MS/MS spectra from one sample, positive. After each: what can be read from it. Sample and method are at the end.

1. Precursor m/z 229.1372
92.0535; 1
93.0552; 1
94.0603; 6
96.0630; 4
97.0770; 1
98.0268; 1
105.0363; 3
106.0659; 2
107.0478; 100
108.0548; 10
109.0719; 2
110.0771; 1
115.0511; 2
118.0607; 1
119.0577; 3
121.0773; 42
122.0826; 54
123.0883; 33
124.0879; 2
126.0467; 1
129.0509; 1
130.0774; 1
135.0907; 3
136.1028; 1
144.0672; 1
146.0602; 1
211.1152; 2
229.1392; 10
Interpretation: Ranked ion formulas (unconfirmed): C11H21N2OS+ (63% of fragment height). Retention 719 s.

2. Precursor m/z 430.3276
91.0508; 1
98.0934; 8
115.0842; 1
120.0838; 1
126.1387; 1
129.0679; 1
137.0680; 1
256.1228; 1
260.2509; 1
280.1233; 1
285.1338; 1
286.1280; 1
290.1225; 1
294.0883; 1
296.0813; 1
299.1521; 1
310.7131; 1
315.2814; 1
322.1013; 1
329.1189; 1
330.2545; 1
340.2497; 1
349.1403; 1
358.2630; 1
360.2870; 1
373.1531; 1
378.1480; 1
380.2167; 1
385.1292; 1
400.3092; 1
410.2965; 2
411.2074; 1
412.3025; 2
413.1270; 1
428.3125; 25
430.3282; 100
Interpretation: Tentative composition C27H44NO3+. Another ion of the same compound would help confirm this. Retention 668 s.

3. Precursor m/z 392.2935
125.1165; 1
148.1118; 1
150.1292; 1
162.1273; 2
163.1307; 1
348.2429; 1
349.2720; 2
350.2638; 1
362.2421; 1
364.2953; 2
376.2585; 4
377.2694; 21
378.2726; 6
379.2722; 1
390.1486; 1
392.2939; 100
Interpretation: Ranked ion formulas (unconfirmed): C20H43NO4P+ (78% of fragment height). Retention 670 s.

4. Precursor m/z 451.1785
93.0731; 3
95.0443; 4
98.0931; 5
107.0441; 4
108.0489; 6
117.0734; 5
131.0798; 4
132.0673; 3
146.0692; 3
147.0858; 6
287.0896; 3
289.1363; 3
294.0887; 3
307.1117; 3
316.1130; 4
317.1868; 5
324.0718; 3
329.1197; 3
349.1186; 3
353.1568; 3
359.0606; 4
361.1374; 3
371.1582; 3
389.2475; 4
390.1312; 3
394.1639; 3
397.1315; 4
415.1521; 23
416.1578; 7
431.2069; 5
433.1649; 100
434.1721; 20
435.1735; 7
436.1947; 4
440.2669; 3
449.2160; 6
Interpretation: Losses from the precursor: H2O to 433.1649, 2 H2O to 415.1521. Retention 697 s.

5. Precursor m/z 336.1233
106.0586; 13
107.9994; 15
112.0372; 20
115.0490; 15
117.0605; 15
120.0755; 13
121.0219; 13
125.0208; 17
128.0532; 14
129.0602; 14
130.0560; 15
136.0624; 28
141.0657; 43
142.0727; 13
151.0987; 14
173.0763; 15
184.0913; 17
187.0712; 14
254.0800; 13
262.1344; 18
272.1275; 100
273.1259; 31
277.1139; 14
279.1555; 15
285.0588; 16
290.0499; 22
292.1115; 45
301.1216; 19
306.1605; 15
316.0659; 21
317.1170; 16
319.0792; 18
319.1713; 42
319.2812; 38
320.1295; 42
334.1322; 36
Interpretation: Tentative composition C18H19NNaO4+. Another ion of the same compound would help confirm this. Some main peaks are unassigned, so the spectrum may be mixed. Retention 674 s.

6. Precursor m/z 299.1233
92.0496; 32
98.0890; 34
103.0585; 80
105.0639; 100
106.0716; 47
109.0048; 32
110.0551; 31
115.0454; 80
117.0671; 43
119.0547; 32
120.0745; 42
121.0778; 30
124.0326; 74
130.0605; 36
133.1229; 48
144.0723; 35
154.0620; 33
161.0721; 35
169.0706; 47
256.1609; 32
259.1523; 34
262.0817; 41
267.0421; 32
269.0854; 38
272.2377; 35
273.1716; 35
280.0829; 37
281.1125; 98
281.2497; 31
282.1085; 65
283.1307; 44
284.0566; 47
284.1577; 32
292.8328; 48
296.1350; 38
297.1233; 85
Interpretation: Losses from the precursor: H2O to 281.1125. Low-mass fragments fit 133.1229 C7H17O2+, 105.0639 C3H9N2O2+. Retention 695 s.

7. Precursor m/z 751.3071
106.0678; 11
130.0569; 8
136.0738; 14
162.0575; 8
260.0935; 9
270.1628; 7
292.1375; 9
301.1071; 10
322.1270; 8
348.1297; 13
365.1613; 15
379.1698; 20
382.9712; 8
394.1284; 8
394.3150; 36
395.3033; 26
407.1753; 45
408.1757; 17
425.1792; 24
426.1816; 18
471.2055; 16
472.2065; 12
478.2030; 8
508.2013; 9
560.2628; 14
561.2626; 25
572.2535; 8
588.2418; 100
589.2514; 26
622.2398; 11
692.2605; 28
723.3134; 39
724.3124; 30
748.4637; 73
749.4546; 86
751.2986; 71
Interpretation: Losses from the precursor: CO to 723.3134, C6H10O5 to 589.2514. Retention 733 s.

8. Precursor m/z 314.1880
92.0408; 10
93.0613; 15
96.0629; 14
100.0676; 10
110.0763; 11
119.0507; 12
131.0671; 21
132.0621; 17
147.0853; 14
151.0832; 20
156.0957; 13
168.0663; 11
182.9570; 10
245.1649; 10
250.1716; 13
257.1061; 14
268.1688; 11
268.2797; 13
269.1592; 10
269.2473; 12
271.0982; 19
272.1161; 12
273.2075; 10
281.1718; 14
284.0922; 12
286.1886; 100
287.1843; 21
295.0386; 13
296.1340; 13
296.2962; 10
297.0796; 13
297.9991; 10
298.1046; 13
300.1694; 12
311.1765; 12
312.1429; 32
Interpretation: Losses from the precursor: CH2O2 + H2O to 250.1716. Retention 725 s.

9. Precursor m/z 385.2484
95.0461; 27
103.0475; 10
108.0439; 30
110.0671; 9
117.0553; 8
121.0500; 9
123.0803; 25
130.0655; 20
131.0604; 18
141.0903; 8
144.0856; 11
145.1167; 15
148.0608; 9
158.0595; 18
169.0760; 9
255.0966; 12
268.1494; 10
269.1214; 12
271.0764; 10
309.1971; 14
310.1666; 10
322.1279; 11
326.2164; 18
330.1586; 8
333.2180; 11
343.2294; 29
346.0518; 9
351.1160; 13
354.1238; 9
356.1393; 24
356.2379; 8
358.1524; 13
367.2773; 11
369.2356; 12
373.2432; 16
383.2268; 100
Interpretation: No confident match or formula. Retention 656 s.

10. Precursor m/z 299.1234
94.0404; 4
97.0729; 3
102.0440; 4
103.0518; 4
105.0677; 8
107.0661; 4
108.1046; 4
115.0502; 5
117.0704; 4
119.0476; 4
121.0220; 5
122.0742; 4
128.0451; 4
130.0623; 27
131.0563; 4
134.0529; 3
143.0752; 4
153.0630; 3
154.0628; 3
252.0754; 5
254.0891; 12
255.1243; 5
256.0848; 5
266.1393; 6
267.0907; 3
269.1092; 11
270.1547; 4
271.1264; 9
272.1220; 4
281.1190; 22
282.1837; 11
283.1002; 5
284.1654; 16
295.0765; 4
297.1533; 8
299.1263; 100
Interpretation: Losses from the precursor: CO to 271.1264, CH2O to 269.1092, C6H10O4 to 153.0630. Retention 737 s.

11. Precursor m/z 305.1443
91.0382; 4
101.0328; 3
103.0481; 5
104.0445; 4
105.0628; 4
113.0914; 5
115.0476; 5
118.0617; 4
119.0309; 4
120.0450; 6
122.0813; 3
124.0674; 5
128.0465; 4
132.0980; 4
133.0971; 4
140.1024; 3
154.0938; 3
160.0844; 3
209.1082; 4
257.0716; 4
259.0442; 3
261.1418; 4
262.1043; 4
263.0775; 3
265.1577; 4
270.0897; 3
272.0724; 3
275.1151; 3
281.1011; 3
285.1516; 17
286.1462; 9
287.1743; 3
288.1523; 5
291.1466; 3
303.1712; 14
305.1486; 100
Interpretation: Low-mass fragments fit 103.0481 C3H7N2O2+, 91.0382 C3H7O3+. Retention 654 s.

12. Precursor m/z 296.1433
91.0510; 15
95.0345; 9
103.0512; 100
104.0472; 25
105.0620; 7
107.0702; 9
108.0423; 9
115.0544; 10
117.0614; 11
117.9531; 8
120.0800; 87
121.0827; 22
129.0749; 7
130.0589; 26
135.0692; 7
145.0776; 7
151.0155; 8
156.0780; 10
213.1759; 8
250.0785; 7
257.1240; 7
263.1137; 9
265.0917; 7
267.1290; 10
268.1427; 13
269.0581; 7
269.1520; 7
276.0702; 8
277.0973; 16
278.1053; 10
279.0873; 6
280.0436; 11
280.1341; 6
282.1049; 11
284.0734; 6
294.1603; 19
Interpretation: Ranked ion formulas (unconfirmed): C14H22N3O2S+ (71% of fragment height). Retention 725 s.

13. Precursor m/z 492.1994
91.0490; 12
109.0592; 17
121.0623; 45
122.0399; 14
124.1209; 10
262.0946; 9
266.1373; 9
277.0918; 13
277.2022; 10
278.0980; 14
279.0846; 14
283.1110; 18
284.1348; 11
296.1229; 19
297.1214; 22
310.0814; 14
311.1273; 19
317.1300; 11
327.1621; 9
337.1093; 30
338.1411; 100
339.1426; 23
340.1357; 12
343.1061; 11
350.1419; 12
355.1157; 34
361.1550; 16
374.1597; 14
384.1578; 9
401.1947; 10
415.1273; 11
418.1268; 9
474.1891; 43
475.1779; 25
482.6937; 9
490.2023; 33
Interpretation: Ranked ion formulas (unconfirmed): C28H30NO7+ (86% of fragment height). Assuming C28H30NO7+: main product ions: 475.1779 C28H27O7+, 474.1891 C28H28NO6+, 418.1268 C24H20NO6+, 384.1578 C25H22NO3+, 374.1597 C20H24NO6+, 361.1550 C27H21O+, 355.1157 C20H19O6+, 343.1061 C26H15O+, 340.1357 C16H22NO7+, 338.1411 C20H20NO4+, 337.1093 C20H17O5+, 317.1300 C25H17+, 311.1273 C19H19O4+, 283.1110 C21H15O+, 279.0846 C14H15O6+, 278.0980 C14H16NO5+, 266.1373 C14H20NO4+, 121.0623 C8H9O+. Losses from the precursor: H2O to 474.1891. Retention 653 s.

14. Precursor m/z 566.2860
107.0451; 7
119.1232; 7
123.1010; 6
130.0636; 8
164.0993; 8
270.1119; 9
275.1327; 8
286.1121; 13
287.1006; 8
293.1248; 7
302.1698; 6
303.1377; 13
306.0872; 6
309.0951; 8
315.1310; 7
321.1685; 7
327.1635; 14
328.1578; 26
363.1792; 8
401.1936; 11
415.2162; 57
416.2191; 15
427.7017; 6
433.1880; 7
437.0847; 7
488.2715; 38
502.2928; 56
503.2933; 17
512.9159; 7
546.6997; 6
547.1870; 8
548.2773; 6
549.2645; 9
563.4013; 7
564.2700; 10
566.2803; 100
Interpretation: Ranked ion formulas (unconfirmed): C31H40N3O7+ (89% of fragment height). Retention 683 s.

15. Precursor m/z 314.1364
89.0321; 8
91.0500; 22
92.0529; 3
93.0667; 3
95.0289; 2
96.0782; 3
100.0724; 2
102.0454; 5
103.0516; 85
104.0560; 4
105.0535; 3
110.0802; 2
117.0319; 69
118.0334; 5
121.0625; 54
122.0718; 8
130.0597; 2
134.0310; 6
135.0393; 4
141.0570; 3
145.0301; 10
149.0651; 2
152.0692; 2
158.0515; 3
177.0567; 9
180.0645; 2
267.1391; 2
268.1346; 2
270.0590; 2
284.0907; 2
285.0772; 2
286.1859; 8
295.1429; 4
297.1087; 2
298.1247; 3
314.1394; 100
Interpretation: Tentative composition C18H20NO4+. Retention 669 s.
Chance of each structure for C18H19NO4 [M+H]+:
feruloyltyramine, COc1cc(C=CC(=O)NCCc2ccc(O)cc2)ccc1O: 0.26
something else: 0.74
Peak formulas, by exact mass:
117.0319 = C8H5O+
121.0625 = C8H9O+
314.1394 = C18H20NO4+ precursor

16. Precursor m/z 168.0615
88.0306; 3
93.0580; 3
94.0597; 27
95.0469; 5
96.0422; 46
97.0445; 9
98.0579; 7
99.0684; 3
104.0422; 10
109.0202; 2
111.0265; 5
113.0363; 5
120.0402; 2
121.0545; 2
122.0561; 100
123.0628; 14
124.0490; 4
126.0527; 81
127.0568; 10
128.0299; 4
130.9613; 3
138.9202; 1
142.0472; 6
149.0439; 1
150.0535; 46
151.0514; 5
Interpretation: Losses from the precursor: CH2O2 to 122.0561, C2H2O3 to 94.0597. Retention 729 s.

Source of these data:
Source: Bacteria (unidentified marine isolate)
Acquired on: micrOTOF-Q II
Extract: ethyl acetate
Medium: A1 liquid medium
Method: C18 reverse phase, ESI positive, micrOTOF-Q II
Insecticidal activity class: C
Material: bacterial culture extract
Data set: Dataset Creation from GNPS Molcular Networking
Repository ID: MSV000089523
